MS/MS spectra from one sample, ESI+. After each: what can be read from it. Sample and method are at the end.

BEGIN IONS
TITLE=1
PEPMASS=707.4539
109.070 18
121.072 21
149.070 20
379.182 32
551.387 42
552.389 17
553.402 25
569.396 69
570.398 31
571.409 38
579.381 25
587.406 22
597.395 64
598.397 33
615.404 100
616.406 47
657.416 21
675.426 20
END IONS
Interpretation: Neutral losses: CH4O to 675.426. Elutes at 468 s.

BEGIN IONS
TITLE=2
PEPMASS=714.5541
184.051 70 C12H8O2+•
185.054 4
233.208 4
245.210 5
250.236 10
262.237 100 C14H32NO3+
263.240 21
264.250 3
272.244 6
280.249 12
504.473 4
516.474 19
517.476 9
518.488 6
534.486 15
535.489 6
696.542 6 C40H74NO8+ loss of H2O
697.546 3
END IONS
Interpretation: Probably HexCer 34:2;O3, C40H75NO9, as [M+H]+. Elutes at 535 s.

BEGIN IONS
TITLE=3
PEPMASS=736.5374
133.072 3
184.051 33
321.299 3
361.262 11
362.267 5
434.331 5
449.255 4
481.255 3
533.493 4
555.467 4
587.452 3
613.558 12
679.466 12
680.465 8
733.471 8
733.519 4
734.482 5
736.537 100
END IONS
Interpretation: Ion formula probably C40H75NNaO9+. This ion alone may not settle the call. Elutes at 537 s.

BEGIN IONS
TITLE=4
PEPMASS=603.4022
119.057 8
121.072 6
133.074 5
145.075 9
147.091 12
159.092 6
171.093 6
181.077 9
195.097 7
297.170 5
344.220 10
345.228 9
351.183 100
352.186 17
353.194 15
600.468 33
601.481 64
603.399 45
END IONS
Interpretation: Low-mass fragments fit 159.092 C10H11N2+, 147.091 C9H11N2+, 145.075 C9H9N2+. Elutes at 571 s.

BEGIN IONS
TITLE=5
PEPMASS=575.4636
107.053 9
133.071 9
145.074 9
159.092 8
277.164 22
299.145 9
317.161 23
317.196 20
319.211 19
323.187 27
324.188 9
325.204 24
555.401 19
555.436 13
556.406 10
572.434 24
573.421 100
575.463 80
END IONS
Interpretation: Low-mass fragments fit 159.092 C10H11N2+. Elutes at 581 s.

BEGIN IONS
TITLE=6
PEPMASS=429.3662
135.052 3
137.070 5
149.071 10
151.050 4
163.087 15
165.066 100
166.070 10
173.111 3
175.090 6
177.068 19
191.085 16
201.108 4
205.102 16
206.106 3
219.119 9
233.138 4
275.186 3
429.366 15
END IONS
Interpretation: Unassigned. Elutes at 584 s.

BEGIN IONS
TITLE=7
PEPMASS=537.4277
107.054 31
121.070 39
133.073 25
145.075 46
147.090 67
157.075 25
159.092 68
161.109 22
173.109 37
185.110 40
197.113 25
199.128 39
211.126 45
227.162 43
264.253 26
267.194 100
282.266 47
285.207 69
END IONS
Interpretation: Low-mass fragments fit 159.092 C10H11N2+. Possible markers: 159.092 (tryptophan immonium). Elutes at 602 s.

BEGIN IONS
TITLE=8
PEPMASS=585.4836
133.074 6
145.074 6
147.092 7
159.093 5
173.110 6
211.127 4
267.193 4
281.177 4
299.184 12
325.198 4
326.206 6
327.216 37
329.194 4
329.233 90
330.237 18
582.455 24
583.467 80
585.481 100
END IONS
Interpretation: Ranked ion formulas (unconfirmed): C33H65N2O6+ 0.11. Low-mass fragments fit 147.092 C9H11N2+. Elutes at 617 s.

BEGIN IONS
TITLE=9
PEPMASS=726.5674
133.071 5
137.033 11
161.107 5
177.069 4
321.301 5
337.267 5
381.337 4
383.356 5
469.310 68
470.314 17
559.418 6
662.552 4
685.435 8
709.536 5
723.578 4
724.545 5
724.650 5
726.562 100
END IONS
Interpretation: Low-mass fragments fit 161.107 C10H13N2+. Elutes at 617 s.

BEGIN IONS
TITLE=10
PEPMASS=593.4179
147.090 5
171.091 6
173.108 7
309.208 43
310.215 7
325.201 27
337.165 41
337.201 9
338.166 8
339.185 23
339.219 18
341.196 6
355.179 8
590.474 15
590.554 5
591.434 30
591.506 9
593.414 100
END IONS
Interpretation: Low-mass fragments fit 173.108 C11H13N2+. Elutes at 618 s.

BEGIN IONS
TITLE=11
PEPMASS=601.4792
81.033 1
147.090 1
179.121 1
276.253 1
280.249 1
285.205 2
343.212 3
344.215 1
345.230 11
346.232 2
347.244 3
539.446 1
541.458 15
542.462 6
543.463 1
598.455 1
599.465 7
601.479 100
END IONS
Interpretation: Ranked ion formulas (unconfirmed): C33H65N2O7+ 0.27. Neutral losses: C2H4O2 to 541.458. Elutes at 623 s.

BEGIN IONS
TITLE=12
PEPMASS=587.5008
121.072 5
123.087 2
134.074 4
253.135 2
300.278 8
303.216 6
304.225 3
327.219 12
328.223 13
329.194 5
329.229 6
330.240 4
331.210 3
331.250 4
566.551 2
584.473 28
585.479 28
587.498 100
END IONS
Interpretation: Ion formula probably C36H68NaO4+. This ion alone may not settle the call. Elutes at 648 s.

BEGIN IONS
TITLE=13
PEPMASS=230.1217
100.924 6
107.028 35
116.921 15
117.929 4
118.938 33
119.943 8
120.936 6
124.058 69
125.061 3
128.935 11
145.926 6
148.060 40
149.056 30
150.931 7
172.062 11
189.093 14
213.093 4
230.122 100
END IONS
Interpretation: Unassigned. Elutes at 731 s.

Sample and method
Source: Sarcophyton glaucum
MS platform: maXis
Preparation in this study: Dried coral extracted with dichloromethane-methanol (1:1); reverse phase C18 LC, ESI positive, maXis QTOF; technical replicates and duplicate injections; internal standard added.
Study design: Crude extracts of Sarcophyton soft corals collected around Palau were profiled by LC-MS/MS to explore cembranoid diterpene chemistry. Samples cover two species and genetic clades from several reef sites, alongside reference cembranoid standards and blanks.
Extract: dichloromethane-methanol (1:1)
Strain: S. glaucum clade F
Material: soft coral crude extract
Method: C18 reverse phase, ESI positive, maXis
Latitude and longitude as deposited: 7.70 N, 134.56 E
Data set: Sarcophyton coral samples from Palau
